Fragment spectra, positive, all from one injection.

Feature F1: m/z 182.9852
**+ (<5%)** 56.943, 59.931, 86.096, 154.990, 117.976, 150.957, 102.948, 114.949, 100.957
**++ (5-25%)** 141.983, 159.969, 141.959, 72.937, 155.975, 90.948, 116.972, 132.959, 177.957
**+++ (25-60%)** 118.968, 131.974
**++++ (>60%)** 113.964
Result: Reads as inorganic or metal-containing ion. tR 5.9 min.

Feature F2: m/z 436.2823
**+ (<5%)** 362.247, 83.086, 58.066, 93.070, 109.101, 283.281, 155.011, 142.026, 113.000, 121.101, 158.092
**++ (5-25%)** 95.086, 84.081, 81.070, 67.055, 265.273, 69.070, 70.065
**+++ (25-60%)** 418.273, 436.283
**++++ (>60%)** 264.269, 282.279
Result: A weak lead: LPE O-16:2, C21H42NO6P, [M+H]+. tR 5.9 min.

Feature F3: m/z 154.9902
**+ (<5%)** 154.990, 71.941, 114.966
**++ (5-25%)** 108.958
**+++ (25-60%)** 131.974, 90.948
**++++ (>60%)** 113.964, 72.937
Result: Reads as inorganic or metal-containing ion. tR 5.9 min.

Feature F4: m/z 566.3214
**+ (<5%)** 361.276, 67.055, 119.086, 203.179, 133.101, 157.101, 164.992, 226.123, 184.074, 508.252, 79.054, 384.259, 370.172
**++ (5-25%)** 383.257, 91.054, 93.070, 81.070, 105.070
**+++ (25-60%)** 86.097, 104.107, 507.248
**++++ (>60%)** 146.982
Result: C28H50NNaO7P+; most likely C28H50NO7P as [M+Na]+. No structure assigned. tR 5.9 min.

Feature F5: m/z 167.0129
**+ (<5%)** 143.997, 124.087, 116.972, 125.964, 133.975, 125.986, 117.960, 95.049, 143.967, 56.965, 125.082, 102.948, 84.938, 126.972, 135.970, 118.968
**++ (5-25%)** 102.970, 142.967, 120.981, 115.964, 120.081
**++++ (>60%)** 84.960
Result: Reads as inorganic or metal-containing ion. tR 5.9 min.

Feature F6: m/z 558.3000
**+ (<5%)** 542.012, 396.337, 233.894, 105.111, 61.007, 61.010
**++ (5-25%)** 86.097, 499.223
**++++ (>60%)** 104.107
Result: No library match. Candidate ion formulas, none certain: C30H44N3O5S+ (score 0.09, explains 70%). Small ions: 104.107 C5H14NO+, 86.097 C5H12N+. tR 6.0 min.

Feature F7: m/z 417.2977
**+ (<5%)** 83.086, 95.086, 81.070, 187.070, 123.117, 278.888, 135.117, 50.971
**++ (5-25%)** 237.222, 399.287, 116.035, 381.276, 312.253, 266.248, 60.045
**+++ (25-60%)** 106.050
**++++ (>60%)** 145.061
Result: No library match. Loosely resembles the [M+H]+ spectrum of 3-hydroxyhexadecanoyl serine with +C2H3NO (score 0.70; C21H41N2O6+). No formula scored well. Precursor loses H2O to 399.287. Small ions: 145.061 C5H9N2O3+, 116.035 C4H6NO3+, 106.050 C3H8NO3+. tR 6.0 min.

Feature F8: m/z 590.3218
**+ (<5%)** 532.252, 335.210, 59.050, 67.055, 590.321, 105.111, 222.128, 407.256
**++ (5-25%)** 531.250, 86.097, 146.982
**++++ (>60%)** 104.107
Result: A weak lead: LPC 22:6, C30H50NO7P, [M+Na]+. tR 6.0 min.

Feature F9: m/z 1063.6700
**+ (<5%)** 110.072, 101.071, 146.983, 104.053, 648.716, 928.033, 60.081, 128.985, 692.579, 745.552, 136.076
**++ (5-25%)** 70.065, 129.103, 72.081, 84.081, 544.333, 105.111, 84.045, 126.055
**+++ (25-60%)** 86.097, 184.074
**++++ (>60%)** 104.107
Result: A weak lead: LPC 19:3, C27H50NO7P, [2M+H]+. Another ion of the same compound would help confirm this. tR 6.0 min.

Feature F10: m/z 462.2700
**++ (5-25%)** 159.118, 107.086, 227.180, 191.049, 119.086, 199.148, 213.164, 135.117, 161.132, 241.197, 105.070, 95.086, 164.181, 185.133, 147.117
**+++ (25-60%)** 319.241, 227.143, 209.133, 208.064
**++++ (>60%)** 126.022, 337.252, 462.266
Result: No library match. No formula scored well. Small ions: 159.118 C12H15+, 119.086 C9H11+, 107.086 C8H11+. tR 6.0 min.

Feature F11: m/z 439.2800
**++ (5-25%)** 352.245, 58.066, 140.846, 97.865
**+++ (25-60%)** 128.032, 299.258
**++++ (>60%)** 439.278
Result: C21H40N2NaO6+; most likely C21H40N2O6 as [M+Na]+. No structure assigned. tR 6.0 min.

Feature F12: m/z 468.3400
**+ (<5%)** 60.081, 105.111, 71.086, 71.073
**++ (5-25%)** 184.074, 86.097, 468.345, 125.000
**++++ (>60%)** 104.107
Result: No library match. No formula scored well. Small ions: 104.107 C5H14NO+, 86.097 C5H12N+. tR 6.1 min.

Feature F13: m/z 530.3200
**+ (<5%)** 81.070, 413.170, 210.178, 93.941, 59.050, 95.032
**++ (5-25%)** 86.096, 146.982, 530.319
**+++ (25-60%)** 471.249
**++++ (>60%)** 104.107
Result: A weak lead: LPC 17:1, C25H50NO7P, [M+Na]+. tR 6.1 min.

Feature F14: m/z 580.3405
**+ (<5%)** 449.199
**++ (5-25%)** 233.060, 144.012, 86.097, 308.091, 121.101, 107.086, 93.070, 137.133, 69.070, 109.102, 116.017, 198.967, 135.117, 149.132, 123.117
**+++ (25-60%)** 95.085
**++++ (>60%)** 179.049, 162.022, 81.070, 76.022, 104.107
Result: Tentatively CC(C)=CCCC(C)=CCCC(C)=CCCC(C)=CCSCC(NC(=O)CCC(N)C(=O)O)C(=O)NCC(=O)O or a related isomer (C30H49N3O6S, [M+H]+). tR 6.1 min.
Possible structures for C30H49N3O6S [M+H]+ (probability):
CC(C)=CCCC(C)=CCCC(C)=CCCC(C)=CCSCC(NC(=O)CCC(N)C(=O)O)C(=O)NCC(=O)O: 0.53
CC(C)=CCCC(C)=CCCC(C)=CCCC(C)=CCNC(CCC(=O)NC(CS)C(=O)NCC(=O)O)C(=O)O: 0.08
something else: 0.39

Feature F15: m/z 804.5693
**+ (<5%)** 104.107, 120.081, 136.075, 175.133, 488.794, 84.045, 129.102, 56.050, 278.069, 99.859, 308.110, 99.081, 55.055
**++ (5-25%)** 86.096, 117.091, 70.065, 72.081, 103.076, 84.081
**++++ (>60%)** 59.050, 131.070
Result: Best ion formula, uncertain: C39H82NO15+. tR 6.1 min.

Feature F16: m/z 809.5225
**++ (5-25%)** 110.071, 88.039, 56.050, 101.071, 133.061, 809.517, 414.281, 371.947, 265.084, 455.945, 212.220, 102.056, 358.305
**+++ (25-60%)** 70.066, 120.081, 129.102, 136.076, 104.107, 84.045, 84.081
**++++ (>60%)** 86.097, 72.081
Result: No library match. No formula scored well. Small ions: 86.097 C5H12N+, 72.081 C4H10N+, 70.066 C4H8N+. tR 6.1 min.

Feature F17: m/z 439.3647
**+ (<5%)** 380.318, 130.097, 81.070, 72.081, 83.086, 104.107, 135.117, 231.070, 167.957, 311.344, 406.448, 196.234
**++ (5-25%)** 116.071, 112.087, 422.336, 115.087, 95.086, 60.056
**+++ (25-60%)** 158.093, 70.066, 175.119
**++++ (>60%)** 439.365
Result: A weak lead: FA 18:1 amide of arginine, C24H46N4O3, [M+H]+. tR 6.1 min.

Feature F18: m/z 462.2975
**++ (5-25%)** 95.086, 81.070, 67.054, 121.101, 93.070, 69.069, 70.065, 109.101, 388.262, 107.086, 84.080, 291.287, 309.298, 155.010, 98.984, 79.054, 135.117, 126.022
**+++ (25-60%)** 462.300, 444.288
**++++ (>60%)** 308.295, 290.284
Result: Likely the lipid LPE O-18:3 (C23H44NO6P, [M+H]+). tR 6.1 min.

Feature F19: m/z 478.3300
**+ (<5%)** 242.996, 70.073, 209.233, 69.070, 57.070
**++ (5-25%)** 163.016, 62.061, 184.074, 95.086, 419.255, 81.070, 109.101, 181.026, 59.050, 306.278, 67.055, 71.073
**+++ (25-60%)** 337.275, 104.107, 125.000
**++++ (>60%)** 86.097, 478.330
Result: Likely the lipid LPC 16:0 (C24H50NO7P, [M+H-H2O]+). tR 6.1 min.

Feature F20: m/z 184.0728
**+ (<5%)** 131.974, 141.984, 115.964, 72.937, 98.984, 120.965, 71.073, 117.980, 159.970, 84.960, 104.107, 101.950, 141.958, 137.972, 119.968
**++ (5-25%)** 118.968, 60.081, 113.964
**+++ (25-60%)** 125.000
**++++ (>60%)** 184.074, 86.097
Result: Composition C5H15NO4P+; not identified further. This scan alone may not settle the call. tR 6.1 min.

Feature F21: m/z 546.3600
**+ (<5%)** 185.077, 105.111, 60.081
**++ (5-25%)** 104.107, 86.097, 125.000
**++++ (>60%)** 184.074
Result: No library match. No formula scored well. Small ions: 104.107 C5H14NO+, 86.097 C5H12N+. tR 6.1 min.

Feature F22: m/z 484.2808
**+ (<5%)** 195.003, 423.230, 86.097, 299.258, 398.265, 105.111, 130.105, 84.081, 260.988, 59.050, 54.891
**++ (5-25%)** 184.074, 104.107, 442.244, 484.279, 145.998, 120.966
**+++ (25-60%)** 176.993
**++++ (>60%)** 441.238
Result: A weak lead: LPE O-18:3, C23H44NO6P, [M+Na]+. tR 6.1 min.

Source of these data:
Source: Mus musculus
Instrument: Q Exactive
Run details: material: caecum; method: reverse phase C18, positive ESI, Q Exactive; extract: methanol-water (1:1)
Title: ABX 3D Mouse Plates 1-16
